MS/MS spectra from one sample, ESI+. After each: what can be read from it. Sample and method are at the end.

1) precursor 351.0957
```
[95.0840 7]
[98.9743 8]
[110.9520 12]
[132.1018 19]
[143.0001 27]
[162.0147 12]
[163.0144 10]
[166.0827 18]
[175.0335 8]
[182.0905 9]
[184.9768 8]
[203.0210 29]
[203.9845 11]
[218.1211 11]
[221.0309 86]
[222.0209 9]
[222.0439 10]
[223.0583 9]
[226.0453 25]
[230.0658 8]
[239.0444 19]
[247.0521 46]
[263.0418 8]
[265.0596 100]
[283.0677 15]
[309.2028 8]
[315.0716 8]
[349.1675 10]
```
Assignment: Fragments with one fitting formula: 132.1018 C6H14NO2+. Eluted at 0.6 min.

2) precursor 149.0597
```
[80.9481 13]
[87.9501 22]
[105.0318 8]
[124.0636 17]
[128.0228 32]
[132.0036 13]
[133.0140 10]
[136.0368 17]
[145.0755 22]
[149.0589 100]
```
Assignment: Likely formula C9H8O2 ([M+H]+, ion C9H9O2+). Much of the strong signal is not assigned to this ion. Eluted at 3.2 min.

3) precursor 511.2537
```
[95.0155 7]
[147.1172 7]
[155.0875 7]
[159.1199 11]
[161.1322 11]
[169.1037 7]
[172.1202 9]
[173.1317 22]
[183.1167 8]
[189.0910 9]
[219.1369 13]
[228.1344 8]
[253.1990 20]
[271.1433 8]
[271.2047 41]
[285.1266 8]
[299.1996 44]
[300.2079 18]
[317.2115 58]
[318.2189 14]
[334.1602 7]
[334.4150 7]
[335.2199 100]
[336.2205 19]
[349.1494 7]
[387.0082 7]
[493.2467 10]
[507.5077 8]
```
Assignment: The ion is C26H39O10+. Eluted at 3.6 min.
Peaks:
  147.1172 C11H15+
  161.1322 C12H17+
  173.1317 C13H17+
  183.1167 C14H15+
  189.0910 C12H13O2+
  271.2047 C19H27O+
  299.1996 C20H27O2+
  300.2079 C20H28O2+•
  317.2115 C20H29O3+
  318.2189 C20H30O3+•
  349.1494 C15H25O9+

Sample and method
Sample origin: Homo sapiens
Instrument: maXis 4G
Preparation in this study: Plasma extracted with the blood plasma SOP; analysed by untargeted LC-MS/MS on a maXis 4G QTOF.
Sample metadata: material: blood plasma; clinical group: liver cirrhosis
Title: Nobel twin study blood plasma
